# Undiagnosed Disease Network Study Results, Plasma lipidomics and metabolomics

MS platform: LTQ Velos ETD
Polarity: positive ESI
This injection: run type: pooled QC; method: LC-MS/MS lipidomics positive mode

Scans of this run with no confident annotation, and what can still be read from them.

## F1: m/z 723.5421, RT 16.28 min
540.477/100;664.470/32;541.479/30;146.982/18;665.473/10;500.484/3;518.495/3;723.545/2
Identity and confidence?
A weak lead: SM 34:2;O2, C39H77N2O6P, [M+Na]+. Estimated probability 0.53.
Peak assignments: 723.545 = C39H77N2NaO6P+ precursor | 664.470 = C36H68NNaO6P+ (C3H9N lost) | 146.982 = C2H5NaO4P+

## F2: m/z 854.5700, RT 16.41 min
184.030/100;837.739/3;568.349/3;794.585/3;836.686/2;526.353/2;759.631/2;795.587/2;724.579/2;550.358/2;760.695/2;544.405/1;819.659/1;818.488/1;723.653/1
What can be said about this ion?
A weak lead: PC 42:10, C50H80NO8P, [M+H]+. This scan alone may not settle the call. Estimated probability 0.69.

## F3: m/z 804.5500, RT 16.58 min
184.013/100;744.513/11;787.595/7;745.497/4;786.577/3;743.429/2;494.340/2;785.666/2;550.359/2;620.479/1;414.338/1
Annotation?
Ion formula probably C46H79NO8P+. This scan alone may not settle the call. Estimated probability 0.70.

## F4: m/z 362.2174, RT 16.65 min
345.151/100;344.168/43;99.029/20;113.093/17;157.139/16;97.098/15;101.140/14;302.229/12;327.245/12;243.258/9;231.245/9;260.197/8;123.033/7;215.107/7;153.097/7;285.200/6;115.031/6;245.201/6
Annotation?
Ion formula C17H32NO7+; adduct and structure open. This scan alone may not settle the call.

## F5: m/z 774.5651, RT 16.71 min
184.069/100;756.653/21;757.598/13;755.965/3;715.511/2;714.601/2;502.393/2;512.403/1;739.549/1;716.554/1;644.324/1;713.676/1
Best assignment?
Ion formula probably C42H81NO9P+.

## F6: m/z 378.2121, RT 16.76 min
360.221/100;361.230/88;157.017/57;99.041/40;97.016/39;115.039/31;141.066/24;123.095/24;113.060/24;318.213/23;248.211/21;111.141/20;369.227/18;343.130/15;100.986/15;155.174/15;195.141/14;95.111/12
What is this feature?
Fragments with one fitting formula: 115.039 C5H7O3+, 113.060 C6H9O2+.

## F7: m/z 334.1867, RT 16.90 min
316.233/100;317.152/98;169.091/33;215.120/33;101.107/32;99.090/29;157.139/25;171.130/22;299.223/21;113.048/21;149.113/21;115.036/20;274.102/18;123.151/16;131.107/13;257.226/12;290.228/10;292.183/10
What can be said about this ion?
Mass differences fit C8H13NO5 to 131.107. Fragments with one fitting formula: 131.107 C7H15O2+, 101.107 C5H13N2+.

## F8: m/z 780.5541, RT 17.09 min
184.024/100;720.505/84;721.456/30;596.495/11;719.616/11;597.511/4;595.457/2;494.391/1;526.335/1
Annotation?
Ion formula probably C44H79NO8P+. This scan alone may not settle the call.

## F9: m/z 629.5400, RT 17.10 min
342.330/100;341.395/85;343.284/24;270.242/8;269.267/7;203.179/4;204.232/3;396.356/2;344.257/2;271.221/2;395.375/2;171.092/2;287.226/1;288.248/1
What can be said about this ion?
Ion formula probably C41H71O4+. What was isolated is the M+2 isotope of that ion.

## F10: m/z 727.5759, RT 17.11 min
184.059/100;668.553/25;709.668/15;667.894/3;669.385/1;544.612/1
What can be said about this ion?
Ion formula probably C41H80N2O6P+. This scan alone may not settle the call.

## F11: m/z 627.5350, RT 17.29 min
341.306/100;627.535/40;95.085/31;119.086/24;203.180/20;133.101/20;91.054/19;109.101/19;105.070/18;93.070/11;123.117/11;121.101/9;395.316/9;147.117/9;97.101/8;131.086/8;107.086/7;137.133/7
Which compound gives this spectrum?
Ion formula probably C41H71O4+.
Peak assignments: 627.535 = C41H71O4+ precursor | 395.316 = C24H43O4+ | 341.306 = C21H41O3+ | 203.180 = C15H23+ | 147.117 = C11H15+ | 137.133 = C10H17+ | 133.101 = C10H13+ | 131.086 = C10H11+ | 123.117 = C9H15+ | 121.101 = C9H13+ | 119.086 = C9H11+ | 109.101 = C8H13+ | 107.086 = C8H11+ | 105.070 = C8H9+ | 97.101 = C7H13+ | 95.085 = C7H11+ | 93.070 = C7H9+ | 91.054 = C7H7+

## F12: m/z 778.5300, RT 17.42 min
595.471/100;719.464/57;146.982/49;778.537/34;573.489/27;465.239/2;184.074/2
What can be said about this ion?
Ion formula probably C42H78NNaO8P+. Estimated probability 0.51.
Peak assignments: 778.537 = C42H78NNaO8P+ precursor | 719.464 = C39H69NaO8P+ (C3H9N lost) | 573.489 = C37H65O4+ | 146.982 = C2H5NaO4P+

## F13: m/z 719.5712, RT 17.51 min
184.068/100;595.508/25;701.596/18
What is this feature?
Ion formula probably C39H80N2O7P+. This scan alone may not settle the call.

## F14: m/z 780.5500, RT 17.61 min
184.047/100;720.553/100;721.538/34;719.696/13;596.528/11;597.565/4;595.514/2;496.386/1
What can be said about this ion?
Ion formula probably C44H79NO8P+.

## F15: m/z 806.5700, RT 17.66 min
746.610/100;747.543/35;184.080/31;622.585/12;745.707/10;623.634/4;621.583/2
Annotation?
Ion formula probably C46H81NO8P+. Some main peaks are unassigned, so the spectrum may be mixed.

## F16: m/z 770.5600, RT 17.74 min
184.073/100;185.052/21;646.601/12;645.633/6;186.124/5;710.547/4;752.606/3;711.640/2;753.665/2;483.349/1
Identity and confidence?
Ion formula probably C43H79NO8P+.

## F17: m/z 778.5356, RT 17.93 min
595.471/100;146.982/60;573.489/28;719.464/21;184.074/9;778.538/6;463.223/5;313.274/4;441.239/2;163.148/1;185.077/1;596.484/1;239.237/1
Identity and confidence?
Ion formula probably C42H78NNaO8P+. Estimated probability 0.51.
Peak assignments: 778.538 = C42H78NNaO8P+ precursor | 719.464 = C39H69NaO8P+ (C3H9N lost) | 463.223 = C23H37NaO6P+ | 146.982 = C2H5NaO4P+

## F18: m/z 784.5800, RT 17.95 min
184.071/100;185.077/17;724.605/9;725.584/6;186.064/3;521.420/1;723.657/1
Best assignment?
Ion formula probably C42H84NNaO8P+. Estimated probability 0.61.
Peak assignments: 725.584 = C41H83NaO6P+ (CHNO2 lost)

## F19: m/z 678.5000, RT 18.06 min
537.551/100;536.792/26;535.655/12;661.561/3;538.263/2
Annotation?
Reads as inorganic or metal-containing ion. This scan alone may not settle the call. Estimated probability 0.78.

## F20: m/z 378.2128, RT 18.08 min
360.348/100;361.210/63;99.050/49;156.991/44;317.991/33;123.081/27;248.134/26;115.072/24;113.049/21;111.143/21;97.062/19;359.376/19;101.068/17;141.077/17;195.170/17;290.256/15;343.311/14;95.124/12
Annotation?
Fragments with one fitting formula: 141.077 C5H9N4O+, 123.081 C8H11O+.

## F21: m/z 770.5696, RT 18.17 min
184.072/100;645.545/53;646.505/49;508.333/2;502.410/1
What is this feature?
Ion formula probably C43H81NO8P+.

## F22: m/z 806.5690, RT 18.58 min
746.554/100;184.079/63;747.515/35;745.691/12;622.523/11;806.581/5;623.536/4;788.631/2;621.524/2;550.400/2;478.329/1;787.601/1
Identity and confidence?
Ion formula probably C46H81NO8P+. This scan alone may not settle the call.

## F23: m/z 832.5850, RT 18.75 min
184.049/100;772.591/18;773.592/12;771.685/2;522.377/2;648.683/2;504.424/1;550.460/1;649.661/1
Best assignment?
Ion formula probably C48H83NO8P+. Class: Glycerophospholipids. This scan alone may not settle the call. Estimated probability 0.90.

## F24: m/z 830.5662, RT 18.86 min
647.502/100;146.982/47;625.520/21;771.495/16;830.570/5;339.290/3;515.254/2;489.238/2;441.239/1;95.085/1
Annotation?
Likely formula C46H82NO8P ([M+Na]+, ion C46H82NNaO8P+). Class: Glycerophospholipids. Estimated probability 0.78.
Peak assignments: 830.570 = C46H82NNaO8P+ precursor | 771.495 = C43H73NaO8P+ (C3H9N lost) | 146.982 = C2H5NaO4P+

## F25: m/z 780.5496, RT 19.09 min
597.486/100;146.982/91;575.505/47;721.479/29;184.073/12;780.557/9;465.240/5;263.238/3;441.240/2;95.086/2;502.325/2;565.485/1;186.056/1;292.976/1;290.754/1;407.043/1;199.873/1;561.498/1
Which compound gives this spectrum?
Likely formula C42H80NO8P ([M+Na]+, ion C42H80NNaO8P+). Class: Glycerophospholipids. Estimated probability 0.83.
Peak assignments: 780.557 = C42H80NNaO8P+ precursor | 721.479 = C39H71NaO8P+ (C3H9N lost) | 575.505 = C37H67O4+ | 465.240 = C23H39NaO6P+ | 146.982 = C2H5NaO4P+
